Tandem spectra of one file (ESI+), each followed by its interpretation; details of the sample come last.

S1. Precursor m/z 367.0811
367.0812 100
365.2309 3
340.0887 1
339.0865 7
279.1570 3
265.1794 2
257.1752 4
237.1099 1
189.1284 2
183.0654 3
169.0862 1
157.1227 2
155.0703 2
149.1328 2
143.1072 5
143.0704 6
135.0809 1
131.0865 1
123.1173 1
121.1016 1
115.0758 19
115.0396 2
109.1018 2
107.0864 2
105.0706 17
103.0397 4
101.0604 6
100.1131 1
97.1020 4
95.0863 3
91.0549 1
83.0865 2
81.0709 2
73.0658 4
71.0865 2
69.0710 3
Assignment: Neutral losses: CO to 339.0865. Ranked ion formulas (unconfirmed): C20H15O7+, score 0.83. Assuming C20H15O7+: assigned ions: 339.0865 C19H15O6+, 115.0396 C5H7O3+, 105.0706 C8H9+, 103.0397 C4H7O3+, 91.0549 C7H7+. It comes off at 12.8 min.

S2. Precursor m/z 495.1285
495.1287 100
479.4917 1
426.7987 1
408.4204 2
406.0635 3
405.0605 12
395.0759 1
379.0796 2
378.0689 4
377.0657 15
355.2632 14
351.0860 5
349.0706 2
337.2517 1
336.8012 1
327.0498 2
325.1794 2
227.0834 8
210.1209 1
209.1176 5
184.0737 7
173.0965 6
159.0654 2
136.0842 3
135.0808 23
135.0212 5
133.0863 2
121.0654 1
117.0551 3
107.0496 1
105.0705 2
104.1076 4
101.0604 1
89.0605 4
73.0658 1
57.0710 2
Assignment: Fragments with one fitting formula: 135.0808 C9H11O+, 133.0863 C6H13O3+, 121.0654 C8H9O+, 117.0551 C5H9O3+, 107.0496 C7H7O+, 105.0705 C8H9+, 104.1076 C5H14NO+, 101.0604 C5H9O2+, 89.0605 C4H9O2+. Often a marker: 104.1076 (choline), 89.0605 (polyethylene glycol unit); isomers are possible. It comes off at 12.8 min.

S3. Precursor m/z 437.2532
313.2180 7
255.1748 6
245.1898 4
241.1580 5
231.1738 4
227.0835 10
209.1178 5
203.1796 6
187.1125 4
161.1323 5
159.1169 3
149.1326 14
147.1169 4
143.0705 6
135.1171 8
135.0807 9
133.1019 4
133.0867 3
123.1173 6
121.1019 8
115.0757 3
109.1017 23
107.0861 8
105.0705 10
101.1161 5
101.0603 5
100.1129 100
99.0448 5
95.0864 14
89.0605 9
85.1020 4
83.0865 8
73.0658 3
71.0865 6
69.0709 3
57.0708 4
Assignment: Tentative composition C24H37O7+. Much of the strong signal is not assigned to this ion. It comes off at 12.8 min.

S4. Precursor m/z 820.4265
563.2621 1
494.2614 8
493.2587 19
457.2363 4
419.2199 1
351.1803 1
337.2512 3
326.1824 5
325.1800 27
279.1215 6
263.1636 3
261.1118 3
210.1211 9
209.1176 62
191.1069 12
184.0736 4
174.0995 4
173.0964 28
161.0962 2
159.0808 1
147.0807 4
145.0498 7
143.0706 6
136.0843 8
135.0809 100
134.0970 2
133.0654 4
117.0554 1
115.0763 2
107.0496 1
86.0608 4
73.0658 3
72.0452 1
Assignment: Fragments with one fitting formula: 135.0809 C9H11O+. It comes off at 12.9 min.

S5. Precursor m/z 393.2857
378.2663 3
377.2626 26
376.2595 100 C21H34N3O3+
167.0338 2
150.0270 5
149.0236 26 C8H5O3+
143.0706 4
117.0551 1
115.0759 2
105.0707 2
71.0866 4 C5H11+
57.0713 2
Assignment: Tentative composition C21H37N4O3+. Estimated probability 0.64. It comes off at 12.9 min.
Candidates for C21H33N3O3 [M+NH4]+, with the chance of each: CC(C)(C)C(=O)Nc1cc(NC(=O)C(C)(C)C)cc(NC(=O)C(C)(C)C)c1: 25%; something else: 75%

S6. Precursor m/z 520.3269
415.3042 26
414.3003 100 C26H40NO3+
357.2784 15
353.2472 16 C24H33O2+
340.2727 22
339.2672 70
322.2605 14
321.2582 40 C24H33+
279.1231 40 C15H19O5+
265.1796 20 C16H25O3+
229.1590 17 C16H21O+
227.0834 16
215.1796 26 C16H23+
214.1432 14
209.1176 34 C12H17O3+
208.1336 76 C12H18NO2+
201.1645 14 C15H21+
186.1493 63 C10H20NO2+
184.0737 18 C9H12O4+•
173.0969 19 C12H13O+
161.1331 17 C12H17+
158.0813 22 C7H12NO3+
149.1330 14 C11H17+
145.0499 32 C6H9O4+
143.0708 14
135.1176 18 C10H15+
135.0809 59 C9H11O+
134.0970 22 C9H12N+
133.0865 31
115.0759 15 C6H11O2+
105.0707 25 C8H9+
100.1129 34 C6H14N+
89.0606 52
86.0974 49 C5H12N+
86.0608 15 C4H8NO+
76.0403 38 C2H6NO2+
Assignment: Likely formula C29H45NO7 ([M+H]+, ion C29H46NO7+). A better scan would help confirm this. Estimated probability 0.76. It comes off at 12.9 min.

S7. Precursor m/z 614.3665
614.3676 40 C33H53NNaO8+ precursor
528.3602 5
527.3532 39
526.3508 100 C30H49NNaO5+
454.2892 2
439.3181 3
356.2647 3
355.2639 6 C24H35O2+
241.0660 1
227.0816 2
213.1266 1
173.0946 2
135.0798 1
134.0951 3
121.0634 6 C6H10NaO+
115.0739 2
105.0689 2
100.1116 1
89.0588 4
87.0433 2
73.0646 2
Assignment: Likely formula C33H53NO8 ([M+Na]+, ion C33H53NNaO8+). This ion alone may not settle the call. Estimated probability 0.70. It comes off at 12.9 min.

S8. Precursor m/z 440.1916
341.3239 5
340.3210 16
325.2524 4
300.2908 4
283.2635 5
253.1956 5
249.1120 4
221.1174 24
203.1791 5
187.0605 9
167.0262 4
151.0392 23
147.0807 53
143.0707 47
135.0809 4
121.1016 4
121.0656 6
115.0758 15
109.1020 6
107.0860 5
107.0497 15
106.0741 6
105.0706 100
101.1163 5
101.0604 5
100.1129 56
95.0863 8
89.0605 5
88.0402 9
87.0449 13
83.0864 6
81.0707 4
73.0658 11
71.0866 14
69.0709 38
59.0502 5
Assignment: Ranked ion formulas (unconfirmed): C21H30NO9+, score 0.73. Assuming C21H30NO9+: assigned ions: 253.1956 C19H25+, 249.1120 C14H17O4+, 221.1174 C13H17O3+, 203.1791 C15H23+, 187.0605 C8H11O5+, 151.0392 C8H7O3+, 147.0807 C10H11O+, 135.0809 C9H11O+, 121.1016 C9H13+, 121.0656 C8H9O+, 115.0758 C6H11O2+, 109.1020 C8H13+, 107.0860 C8H11+, 107.0497 C7H7O+, 105.0706 C8H9+, 101.0604 C5H9O2+, 95.0863 C7H11+, 89.0605 C4H9O2+, 87.0449 C4H7O2+, 83.0864 C6H11+, 73.0658 C4H9O+, 71.0866 C5H11+, 69.0709 C5H9+, 59.0502 C3H7O+. It comes off at 12.9 min.

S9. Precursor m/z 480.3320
359.2855 4
358.2822 27
357.2787 100 C24H37O2+
355.2628 15 C24H35O2+
340.2959 10
339.2933 41 C24H37N+•
321.2561 5
275.2003 6 C18H27O2+
261.1847 5 C17H25O2+
247.1688 6
243.2113 4 C18H27+
221.1537 6 C14H21O2+
215.1794 7 C16H23+
175.1233 4
163.1480 4 C12H19+
161.1078 7
149.1324 8 C11H17+
147.1171 4 C11H15+
143.0707 10
141.1137 5
135.1172 10 C10H15+
121.1016 5 C9H13+
115.0759 5 C6H11O2+
109.1016 7 C8H13+
105.0706 31 C8H9+
101.0606 4 C5H9O2+
100.1129 7
95.0863 8 C7H11+
89.0604 4
83.0864 7 C6H11+
81.0708 10 C6H9+
71.0868 5
69.0708 5 C5H9+
67.0551 4 C5H7+
59.0501 4 C3H7O+
57.0710 4 C4H9+
Assignment: Tentative composition C27H46NO6+. Estimated probability 0.59. It comes off at 12.9 min.

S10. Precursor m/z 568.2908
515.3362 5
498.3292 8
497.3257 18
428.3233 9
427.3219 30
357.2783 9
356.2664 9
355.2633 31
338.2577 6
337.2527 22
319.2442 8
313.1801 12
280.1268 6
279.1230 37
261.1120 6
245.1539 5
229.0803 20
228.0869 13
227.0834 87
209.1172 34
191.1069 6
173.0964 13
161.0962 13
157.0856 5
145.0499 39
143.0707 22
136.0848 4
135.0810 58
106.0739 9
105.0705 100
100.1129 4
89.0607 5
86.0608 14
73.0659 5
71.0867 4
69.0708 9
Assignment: Fragments with one fitting formula: 135.0810 C9H11O+, 105.0705 C8H9+, 86.0608 C4H8NO+. It comes off at 12.9 min.

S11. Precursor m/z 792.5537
652.5354 35
651.5359 57 C43H71O4+
341.3033 9
209.1177 22 C12H17O3+
184.0738 94 C5H15NO4P+
173.0965 35 C12H13O+
145.1015 20 C11H13+
136.0845 11
135.0811 100 C9H11O+
134.0967 9 C9H12N+
133.0862 28
131.0859 24 C10H11+
123.1173 10 C9H15+
120.0891 9
119.0859 79 C9H11+
117.0701 20 C9H9+
117.0547 27 C5H9O3+
115.0756 11 C6H11O2+
109.1017 29 C8H13+
105.0704 22 C8H9+
97.1020 11 C7H13+
95.0863 54 C7H11+
93.0706 30 C7H9+
91.0550 37 C7H7+
89.0606 81
86.0607 9 C4H8NO+
85.1020 48 C6H13+
83.0864 31 C6H11+
81.0709 49 C6H9+
79.0551 34 C6H7+
73.0657 19 C4H9O+
71.0866 66 C5H11+
69.0708 21 C5H9+
67.0552 41 C5H7+
59.0502 10 C3H7O+
57.0710 44 C4H9+
Assignment: Tentative composition C45H79NO8P+. Class: Glycerophospholipids. Estimated probability 0.82. It comes off at 12.9 min.

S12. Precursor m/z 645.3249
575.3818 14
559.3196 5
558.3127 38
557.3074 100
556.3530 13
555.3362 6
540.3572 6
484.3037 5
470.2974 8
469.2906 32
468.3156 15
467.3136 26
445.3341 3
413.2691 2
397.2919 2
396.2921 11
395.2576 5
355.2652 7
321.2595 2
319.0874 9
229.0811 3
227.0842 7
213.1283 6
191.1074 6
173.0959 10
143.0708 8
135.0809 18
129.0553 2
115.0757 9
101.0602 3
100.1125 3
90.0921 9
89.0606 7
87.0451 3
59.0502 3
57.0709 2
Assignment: Fragments with one fitting formula: 135.0809 C9H11O+, 115.0757 C6H11O2+, 90.0921 C4H12NO+, 89.0606 C4H9O2+. It comes off at 12.9 min.

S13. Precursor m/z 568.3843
515.3385 7 C31H47O6+
498.3289 7
497.3260 22 C31H45O5+
428.3235 12
427.3214 34 C28H43O3+
357.2789 11 C24H37O2+
356.2665 13
355.2632 41
338.2553 8
337.2528 30
319.2437 12
313.1801 15
279.1228 31 C15H19O5+
261.1113 10
245.1535 7 C16H21O2+
229.0803 25
228.0867 13
227.1428 7 C16H19O+
227.0834 100
213.1635 6
209.1172 38 C12H17O3+
191.1067 8 C12H15O2+
173.0966 13 C12H13O+
161.0962 15 C11H13O+
157.0861 8 C8H13O3+
145.0497 28 C6H9O4+
143.0705 22
136.0842 6
135.0809 61 C9H11O+
106.0738 7
105.0705 95 C8H9+
100.1129 6
89.0605 9
86.0608 19
73.0658 6 C4H9O+
69.0709 12 C5H9+
Assignment: Tentative composition C31H54NO8+. A better scan would help confirm this. Estimated probability 0.78. It comes off at 12.9 min.

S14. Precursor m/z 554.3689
502.3246 11
501.3209 34 C30H45O6+
468.3063 17
431.3164 12 C27H43O4+
414.3085 33
413.3050 98 C27H41O3+
357.2733 8
356.2665 32
355.2632 100
340.2727 6
339.2686 20
321.2578 11
248.1275 12
229.0802 7
227.0836 31
221.1363 7
220.1333 64 C13H18NO2+
215.1797 7 C16H23+
209.1360 9
208.1336 89 C12H18NO2+
185.0367 10
173.0963 11 C12H13O+
167.0259 20
161.1329 6 C12H17+
159.1170 7 C12H15+
145.0499 10 C6H9O4+
143.0706 10
135.0808 10 C9H11O+
134.0967 24
129.0552 9 C6H9O3+
120.0812 95
115.0756 8 C6H11O2+
105.0705 6 C8H9+
100.1126 6
89.0606 8
87.0449 23 C4H7O2+
Assignment: Tentative composition C30H52NO8+. A better scan would help confirm this. Estimated probability 0.73. It comes off at 13.0 min.

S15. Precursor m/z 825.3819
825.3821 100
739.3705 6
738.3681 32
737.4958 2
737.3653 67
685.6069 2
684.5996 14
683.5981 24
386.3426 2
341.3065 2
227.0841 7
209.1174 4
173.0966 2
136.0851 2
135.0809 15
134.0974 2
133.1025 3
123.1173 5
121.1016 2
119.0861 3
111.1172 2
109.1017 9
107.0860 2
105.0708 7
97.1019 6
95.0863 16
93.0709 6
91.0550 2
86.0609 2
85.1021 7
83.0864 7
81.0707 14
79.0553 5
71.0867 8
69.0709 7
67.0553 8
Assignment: Fragments with one fitting formula: 135.0809 C9H11O+, 123.1173 C9H15+, 109.1017 C8H13+, 105.0708 C8H9+, 97.1019 C7H13+, 95.0863 C7H11+, 93.0709 C7H9+, 85.1021 C6H13+, 83.0864 C6H11+, 81.0707 C6H9+. It comes off at 13.0 min.

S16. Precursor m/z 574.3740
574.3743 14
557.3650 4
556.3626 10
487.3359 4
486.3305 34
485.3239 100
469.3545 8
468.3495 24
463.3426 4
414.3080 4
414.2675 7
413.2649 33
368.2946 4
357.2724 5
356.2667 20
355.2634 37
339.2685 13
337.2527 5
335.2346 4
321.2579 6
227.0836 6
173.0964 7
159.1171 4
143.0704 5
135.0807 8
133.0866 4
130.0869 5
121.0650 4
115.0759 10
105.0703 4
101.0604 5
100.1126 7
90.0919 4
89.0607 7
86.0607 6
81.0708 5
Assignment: Tentative composition C33H52NO7+. This ion alone may not settle the call. It comes off at 13.0 min.

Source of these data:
Organism or sample type: Fusarium fujikuroi
MS platform: Q Exactive
Run details: treatment: conditioned medium of R. solanacearum GMI1000 (ralsolamycin producer); material: culture extract; medium: high-nitrogen ICI medium (60 mM NH4NO3)
Dataset: Fusarium
Repository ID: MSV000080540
